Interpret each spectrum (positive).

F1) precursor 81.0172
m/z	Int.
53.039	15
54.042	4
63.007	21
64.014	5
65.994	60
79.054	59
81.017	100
Losses from the precursor: H2O to 63.007. RT = 491 s

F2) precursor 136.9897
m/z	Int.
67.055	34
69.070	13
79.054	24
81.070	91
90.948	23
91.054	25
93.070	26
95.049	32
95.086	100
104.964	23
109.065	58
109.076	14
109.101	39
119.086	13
Losses from the precursor: CH4O to 104.964, C2H6O to 90.948. RT = 492 s

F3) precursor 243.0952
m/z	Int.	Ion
180.063	100	C7H9F3NO+ (loss of CH5NO2)
197.090	29	C7H12F3N2O+ (loss of CH2O2)
243.096	11	precursor
Tentatively N(6)-trifluoroacetyl-lysine, NC(CCCCNC(=O)C(F)(F)F)C(=O)O (C8H13F3N2O3, [M+H]+). Likely class: Carboxylic acids and derivatives. RT = 491 s.
Ranked candidates for C8H13F3N2O3 [M+H]+: 64% N(6)-trifluoroacetyl-lysine, NC(CCCCNC(=O)C(F)(F)F)C(=O)O | 36% not listed

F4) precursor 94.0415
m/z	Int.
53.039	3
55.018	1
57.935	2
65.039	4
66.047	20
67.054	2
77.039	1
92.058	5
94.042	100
Losses from the precursor: CO to 66.047. Fragments with one fitting formula: 65.039 C5H5+, 53.039 C4H5+. RT = 493 s

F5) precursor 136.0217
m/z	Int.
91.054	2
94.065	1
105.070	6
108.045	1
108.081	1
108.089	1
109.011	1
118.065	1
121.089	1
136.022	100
Tentative composition C7H6NS+. RT = 498 s

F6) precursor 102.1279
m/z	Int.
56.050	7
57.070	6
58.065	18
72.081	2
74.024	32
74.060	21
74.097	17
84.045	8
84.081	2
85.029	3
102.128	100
Likely formula C6H15N ([M+H]+, ion C6H16N+). RT = 500 s

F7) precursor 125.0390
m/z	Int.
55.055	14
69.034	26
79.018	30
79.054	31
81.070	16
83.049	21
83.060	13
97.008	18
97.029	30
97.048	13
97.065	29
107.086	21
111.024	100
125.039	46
Losses from the precursor: C2H4 to 97.008. RT = 493 s

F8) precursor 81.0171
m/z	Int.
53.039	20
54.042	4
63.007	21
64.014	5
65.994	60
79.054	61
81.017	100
Losses from the precursor: H2O to 63.007. RT = 504 s

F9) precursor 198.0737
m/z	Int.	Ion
57.070	8	C4H9+ (loss of C5H3NO4)
67.054	13	C5H7+ (loss of C4H5NO4)
83.086	4	C6H11+ (loss of C3HNO4)
85.065	100	C5H9O+ (loss of C4H3NO3)
128.070	6	C6H10NO2+ (loss of C3H2O2)
140.073	17
152.071	12	C8H10NO2+ (loss of CH2O2)
152.107	4
156.066	5	C7H10NO3+ (loss of C2H2O)
170.081	6	C8H12NO3+ (loss of CO)
180.064	32
180.102	8
181.067	20
198.077	33	precursor
Likely formula C9H11NO4 ([M+H]+, ion C9H12NO4+). RT = 501 s

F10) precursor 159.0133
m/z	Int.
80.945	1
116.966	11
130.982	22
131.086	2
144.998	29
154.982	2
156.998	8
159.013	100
Losses from the precursor: C2H4 to 130.982, C3H6 to 116.966. RT = 505 s

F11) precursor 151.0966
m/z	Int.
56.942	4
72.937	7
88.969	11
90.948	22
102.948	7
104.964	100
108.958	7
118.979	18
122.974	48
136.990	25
Likely formula C6H14O4 ([M+H]+, ion C6H15O4+). Some main peaks are unassigned, so the spectrum may be mixed. RT = 496 s

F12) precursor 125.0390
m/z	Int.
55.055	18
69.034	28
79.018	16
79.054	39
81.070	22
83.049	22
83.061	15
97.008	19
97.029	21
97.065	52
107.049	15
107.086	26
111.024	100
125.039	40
Losses from the precursor: C2H4 to 97.008. RT = 503 s

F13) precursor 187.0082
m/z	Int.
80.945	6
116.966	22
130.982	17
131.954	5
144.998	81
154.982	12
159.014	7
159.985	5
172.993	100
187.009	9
Losses from the precursor: CH4O to 154.982, C2H2O to 144.998. RT = 498 s

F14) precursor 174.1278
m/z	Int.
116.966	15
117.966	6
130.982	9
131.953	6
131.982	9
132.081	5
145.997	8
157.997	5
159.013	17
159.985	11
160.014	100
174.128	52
Tentative composition C12H16N+. This spectrum alone may not be enough to confirm it. Some main peaks are unassigned, so the spectrum may be mixed. RT = 495 s

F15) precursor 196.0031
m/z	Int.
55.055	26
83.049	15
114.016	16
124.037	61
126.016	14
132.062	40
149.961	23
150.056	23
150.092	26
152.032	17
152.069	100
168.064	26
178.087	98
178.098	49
Reads as iron adduct ion (FeC4H12O5+). This scan alone may not settle the call. RT = 499 s

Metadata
Instrument: Q Exactive HF
Setting: river, Luxembourg monitoring
Extract: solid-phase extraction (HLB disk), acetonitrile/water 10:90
Method: LC-HRMS Q Exactive HF, positive mode
Material: river surface water
Project: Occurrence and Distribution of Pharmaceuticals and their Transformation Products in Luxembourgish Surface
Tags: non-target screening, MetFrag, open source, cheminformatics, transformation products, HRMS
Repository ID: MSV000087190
